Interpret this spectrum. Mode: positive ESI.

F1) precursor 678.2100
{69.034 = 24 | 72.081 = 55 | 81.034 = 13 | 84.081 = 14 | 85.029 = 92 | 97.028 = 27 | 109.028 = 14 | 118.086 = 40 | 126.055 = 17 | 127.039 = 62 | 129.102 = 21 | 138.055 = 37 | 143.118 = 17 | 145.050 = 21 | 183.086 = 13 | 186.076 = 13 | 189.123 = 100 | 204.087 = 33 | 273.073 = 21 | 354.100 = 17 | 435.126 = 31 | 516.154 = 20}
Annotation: Low-mass fragments fit 118.086 C5H12NO2+, 85.029 C4H5O2+, 84.081 C5H10N+, 81.034 C5H5O+, 72.081 C4H10N+, 69.034 C4H5O+. RT = 0.4 min

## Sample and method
Organism: Rattus norvegicus
Mass spectrometer: Q Exactive
Preparation in this study: Fecal pellets (50 mg) extracted with 50% MeOH, bead homogenized, lyophilized, resuspended in 50% MeOH; Vanquish UHPLC Kinetex C18, Q Exactive, positive mode, MS/MS.
Material: feces
Data set: ONR RatStudy
